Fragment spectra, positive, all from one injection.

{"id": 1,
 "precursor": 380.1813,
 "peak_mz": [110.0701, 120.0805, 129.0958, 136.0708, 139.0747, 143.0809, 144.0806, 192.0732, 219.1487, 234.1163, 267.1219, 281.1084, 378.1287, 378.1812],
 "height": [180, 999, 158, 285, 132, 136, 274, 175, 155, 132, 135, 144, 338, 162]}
Fragments with one fitting formula: 144.0806 C10H10N+, 143.0809 C6H11N2O2+, 120.0805 C8H10N+. Possible markers: 120.0805 (phenylalanine immonium). It comes off at 1.4 min.

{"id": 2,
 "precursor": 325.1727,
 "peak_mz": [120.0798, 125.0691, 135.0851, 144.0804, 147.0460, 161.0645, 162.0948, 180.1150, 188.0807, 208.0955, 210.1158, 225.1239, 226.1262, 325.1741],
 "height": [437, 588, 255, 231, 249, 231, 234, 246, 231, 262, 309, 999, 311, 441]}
Fragments with one fitting formula: 144.0804 C10H10N+. It comes off at 1.6 min.

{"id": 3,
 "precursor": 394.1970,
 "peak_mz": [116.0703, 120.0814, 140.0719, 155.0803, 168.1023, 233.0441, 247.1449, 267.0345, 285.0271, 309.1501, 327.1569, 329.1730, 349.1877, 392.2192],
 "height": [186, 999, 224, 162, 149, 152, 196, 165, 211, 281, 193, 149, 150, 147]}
Fragments with one fitting formula: 120.0814 C8H10N+, 116.0703 C5H10NO2+. Possible markers: 120.0814 (phenylalanine immonium). It comes off at 1.7 min.

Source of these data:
Listed for the study as a whole: Homo sapiens, Rattus norvegicus
Instrument: maXis
Preparation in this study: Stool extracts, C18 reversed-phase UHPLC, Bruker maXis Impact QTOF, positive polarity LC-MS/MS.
Material: stool
Method: C18 RP-UHPLC, positive mode, Bruker maXis Impact
Dataset: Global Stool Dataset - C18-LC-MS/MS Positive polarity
